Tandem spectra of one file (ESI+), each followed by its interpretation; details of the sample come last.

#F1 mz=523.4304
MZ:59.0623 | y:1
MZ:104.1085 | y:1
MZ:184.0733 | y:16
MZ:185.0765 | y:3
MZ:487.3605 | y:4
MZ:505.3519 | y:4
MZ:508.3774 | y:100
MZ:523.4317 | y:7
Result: The ion is C27H59N2O7+. This ion alone may not settle the call. Much of the strong signal is not assigned to this ion. RT 124 s.

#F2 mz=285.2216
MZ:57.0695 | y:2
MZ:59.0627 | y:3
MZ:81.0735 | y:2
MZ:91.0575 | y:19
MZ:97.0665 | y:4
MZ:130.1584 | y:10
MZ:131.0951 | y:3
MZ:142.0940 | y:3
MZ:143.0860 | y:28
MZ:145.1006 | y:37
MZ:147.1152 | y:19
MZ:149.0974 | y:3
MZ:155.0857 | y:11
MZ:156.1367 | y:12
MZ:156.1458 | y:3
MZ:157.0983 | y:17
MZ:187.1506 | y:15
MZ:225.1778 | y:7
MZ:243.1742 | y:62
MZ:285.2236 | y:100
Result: Ion formula probably C20H29O+. Confidence 0.86. RT 125 s.

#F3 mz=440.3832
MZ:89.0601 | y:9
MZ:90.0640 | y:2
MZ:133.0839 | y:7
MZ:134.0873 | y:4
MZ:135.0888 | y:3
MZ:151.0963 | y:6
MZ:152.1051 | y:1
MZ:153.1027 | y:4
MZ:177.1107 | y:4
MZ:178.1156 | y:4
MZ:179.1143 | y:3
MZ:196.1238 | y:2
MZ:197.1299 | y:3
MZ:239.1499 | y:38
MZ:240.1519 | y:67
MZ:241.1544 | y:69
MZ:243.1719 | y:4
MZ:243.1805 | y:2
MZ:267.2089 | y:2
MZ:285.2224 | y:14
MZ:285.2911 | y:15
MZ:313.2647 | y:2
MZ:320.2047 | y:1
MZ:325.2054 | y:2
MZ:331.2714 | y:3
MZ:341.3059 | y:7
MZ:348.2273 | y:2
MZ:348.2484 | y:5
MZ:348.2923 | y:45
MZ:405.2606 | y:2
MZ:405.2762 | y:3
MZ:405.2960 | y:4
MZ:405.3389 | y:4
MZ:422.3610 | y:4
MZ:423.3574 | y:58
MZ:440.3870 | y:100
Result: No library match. Tentative formulas, best first: C25H50N3O3+, score 0.84. The first would be C25H49N3O3 as [M+H]+. Neutral losses: NH3 to 423.3574. Fragments with one fitting formula: 89.0601 C4H9O2+. RT 126 s.

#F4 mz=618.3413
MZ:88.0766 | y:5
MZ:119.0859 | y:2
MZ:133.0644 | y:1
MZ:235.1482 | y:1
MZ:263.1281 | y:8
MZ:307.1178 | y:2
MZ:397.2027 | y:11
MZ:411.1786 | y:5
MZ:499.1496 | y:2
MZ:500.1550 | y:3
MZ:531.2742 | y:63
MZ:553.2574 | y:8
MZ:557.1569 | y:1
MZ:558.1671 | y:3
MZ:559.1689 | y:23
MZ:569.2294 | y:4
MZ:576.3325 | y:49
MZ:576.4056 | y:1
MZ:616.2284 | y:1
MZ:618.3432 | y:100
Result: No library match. No formula scored well. Neutral losses: C2H2O to 576.3325. Fragments with one fitting formula: 88.0766 C4H10NO+. RT 129 s.

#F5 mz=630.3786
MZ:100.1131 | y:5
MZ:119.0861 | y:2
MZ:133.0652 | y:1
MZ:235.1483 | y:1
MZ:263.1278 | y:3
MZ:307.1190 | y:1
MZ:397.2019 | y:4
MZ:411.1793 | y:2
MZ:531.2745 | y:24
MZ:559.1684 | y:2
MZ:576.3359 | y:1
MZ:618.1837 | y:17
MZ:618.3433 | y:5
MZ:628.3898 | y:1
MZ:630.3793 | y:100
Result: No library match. No formula scored well. Fragments with one fitting formula: 119.0861 C9H11+, 100.1131 C6H14N+. RT 130 s.

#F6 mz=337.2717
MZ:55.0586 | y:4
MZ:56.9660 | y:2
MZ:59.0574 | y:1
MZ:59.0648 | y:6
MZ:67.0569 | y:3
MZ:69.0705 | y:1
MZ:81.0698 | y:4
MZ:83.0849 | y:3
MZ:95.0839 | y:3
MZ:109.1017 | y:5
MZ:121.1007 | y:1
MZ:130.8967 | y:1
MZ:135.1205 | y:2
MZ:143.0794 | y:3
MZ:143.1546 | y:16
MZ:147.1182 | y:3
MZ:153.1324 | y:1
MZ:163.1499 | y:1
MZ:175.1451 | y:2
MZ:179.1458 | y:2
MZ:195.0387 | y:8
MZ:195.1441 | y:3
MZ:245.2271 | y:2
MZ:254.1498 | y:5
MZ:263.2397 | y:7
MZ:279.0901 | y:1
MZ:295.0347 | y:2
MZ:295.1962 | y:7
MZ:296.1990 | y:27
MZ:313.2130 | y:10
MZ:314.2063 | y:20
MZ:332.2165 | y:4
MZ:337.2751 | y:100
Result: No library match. No formula scored well. Fragments with one fitting formula: 143.1546 C8H19N2+, 109.1017 C8H13+, 81.0698 C6H9+. RT 133 s.

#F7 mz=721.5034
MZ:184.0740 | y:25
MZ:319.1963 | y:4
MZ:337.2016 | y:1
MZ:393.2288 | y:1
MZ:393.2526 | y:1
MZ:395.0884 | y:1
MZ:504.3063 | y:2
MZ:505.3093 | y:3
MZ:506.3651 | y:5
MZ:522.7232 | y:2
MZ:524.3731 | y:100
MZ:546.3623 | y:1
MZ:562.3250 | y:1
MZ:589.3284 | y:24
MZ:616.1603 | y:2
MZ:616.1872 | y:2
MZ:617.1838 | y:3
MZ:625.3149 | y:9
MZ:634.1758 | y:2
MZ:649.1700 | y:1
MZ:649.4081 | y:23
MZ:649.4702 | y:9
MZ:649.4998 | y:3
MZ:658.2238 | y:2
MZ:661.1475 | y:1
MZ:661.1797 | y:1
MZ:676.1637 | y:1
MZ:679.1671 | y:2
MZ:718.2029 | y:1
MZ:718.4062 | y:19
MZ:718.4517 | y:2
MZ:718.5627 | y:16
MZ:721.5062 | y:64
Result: Ion formula probably C36H74NaO12+. This ion alone may not settle the call. RT 135 s.

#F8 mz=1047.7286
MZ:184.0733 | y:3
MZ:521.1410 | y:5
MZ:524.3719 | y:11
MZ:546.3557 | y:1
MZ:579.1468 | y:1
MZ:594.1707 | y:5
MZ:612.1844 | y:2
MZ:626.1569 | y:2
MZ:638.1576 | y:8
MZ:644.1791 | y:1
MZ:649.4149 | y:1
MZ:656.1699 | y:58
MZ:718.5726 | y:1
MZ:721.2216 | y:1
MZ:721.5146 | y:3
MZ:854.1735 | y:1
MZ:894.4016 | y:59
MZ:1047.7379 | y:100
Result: Ion formula probably C52H109N2O14P2+. A better scan would help confirm this. Much of the strong signal is not assigned to this ion. RT 135 s.

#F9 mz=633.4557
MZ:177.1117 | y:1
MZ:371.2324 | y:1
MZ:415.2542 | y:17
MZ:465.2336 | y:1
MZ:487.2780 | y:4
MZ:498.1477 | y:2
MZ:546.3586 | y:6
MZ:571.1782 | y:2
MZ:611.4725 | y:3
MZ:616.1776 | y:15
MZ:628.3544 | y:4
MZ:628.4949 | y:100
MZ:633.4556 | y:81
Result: Ion formula probably C32H66NaO10+. This ion alone may not settle the call. Much of the strong signal is not assigned to this ion. RT 139 s.

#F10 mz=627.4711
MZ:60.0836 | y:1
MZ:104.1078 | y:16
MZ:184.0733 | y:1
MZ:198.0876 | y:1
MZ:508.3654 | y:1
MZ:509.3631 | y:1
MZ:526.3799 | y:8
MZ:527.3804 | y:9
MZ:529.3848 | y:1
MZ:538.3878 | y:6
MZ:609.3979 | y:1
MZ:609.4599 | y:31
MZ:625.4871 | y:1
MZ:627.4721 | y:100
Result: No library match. Tentative formulas, best first: C38H63N2O5+, score 0.63. The first would be C38H62N2O5 as [M+H]+. Neutral losses: H2O to 609.4599. Fragments with one fitting formula: 104.1078 C5H14NO+. RT 144 s.

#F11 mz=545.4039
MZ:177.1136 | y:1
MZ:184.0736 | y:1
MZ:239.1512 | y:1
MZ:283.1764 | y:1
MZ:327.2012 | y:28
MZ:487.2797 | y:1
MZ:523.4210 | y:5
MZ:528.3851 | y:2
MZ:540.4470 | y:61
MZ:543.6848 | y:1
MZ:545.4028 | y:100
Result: Ion formula probably C28H58NaO8+. This ion alone may not settle the call. RT 147 s.

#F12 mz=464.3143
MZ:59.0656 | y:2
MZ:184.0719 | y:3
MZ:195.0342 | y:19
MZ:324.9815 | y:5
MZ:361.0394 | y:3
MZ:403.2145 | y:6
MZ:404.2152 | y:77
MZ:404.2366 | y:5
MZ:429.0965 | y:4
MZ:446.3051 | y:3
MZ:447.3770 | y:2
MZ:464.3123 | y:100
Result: Ion formula probably C23H47NO6P+. A better scan would help confirm this. RT 148 s.

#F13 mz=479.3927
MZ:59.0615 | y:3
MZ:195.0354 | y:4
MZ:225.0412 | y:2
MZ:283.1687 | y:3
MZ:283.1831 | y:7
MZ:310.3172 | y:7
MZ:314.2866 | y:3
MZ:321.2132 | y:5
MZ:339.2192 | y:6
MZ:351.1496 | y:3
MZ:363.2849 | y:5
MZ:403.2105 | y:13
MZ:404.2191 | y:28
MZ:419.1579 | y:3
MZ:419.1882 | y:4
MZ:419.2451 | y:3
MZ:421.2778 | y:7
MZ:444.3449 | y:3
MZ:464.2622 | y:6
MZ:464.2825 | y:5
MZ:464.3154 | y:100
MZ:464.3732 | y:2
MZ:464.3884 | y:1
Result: Ion formula probably C26H55O7+. This ion alone may not settle the call. Much of the strong signal is not assigned to this ion. RT 149 s.

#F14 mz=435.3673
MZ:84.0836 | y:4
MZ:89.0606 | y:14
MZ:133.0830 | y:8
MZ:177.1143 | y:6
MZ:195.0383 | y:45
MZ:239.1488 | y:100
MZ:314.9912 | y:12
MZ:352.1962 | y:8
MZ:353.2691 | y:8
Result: [M+H]+ of C24H50O6; a weak lead is CCCCCCCCCCCCCCOCCOCCOCCOCCOCCO or something close to it. Likely class: Organooxygen compounds. Confidence 0.55. RT 153 s.
Structure candidates for C24H50O6 [M+H]+, most likely first: CCCCCCCCCCCCCCOCCOCCOCCOCCOCCO (55%); CCCCCCCCCCCCC(C)OCCOCCOCCOCCOCCO (in silico) (5%); none of these (40%)

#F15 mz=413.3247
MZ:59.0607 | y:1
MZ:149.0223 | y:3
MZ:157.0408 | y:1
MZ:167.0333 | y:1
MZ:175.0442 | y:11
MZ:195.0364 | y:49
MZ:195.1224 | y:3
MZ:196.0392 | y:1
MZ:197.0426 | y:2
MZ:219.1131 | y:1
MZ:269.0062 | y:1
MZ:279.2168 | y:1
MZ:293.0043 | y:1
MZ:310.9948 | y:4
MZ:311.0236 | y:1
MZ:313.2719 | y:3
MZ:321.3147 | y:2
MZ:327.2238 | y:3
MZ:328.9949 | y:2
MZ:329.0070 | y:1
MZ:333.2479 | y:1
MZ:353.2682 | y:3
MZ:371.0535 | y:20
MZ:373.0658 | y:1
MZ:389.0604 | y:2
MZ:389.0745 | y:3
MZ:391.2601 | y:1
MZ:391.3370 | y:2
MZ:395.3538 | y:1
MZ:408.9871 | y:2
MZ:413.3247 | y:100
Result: Ion formula probably C22H46NaO5+. This ion alone may not settle the call. RT 159 s.

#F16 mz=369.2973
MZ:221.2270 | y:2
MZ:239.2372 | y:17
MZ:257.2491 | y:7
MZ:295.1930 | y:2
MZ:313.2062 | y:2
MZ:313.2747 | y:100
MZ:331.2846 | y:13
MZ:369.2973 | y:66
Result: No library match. Tentative formulas, best first: C20H42NaO4+, score 0.12. RT 161 s.

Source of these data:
Organism: Mus musculus
Sample metadata: treatment: Mediterranean diet (maternal); time: 10.1 months of age; material: plasma; method: QTOF positive mode
Data set: Metabolomics Workbench ST000779 - GNPS - Lipidomics pilot project for mice exposure to bisphenol A and high fat diets
Keywords: Metabolomics Workbench, ST000779, MS analysis
Repository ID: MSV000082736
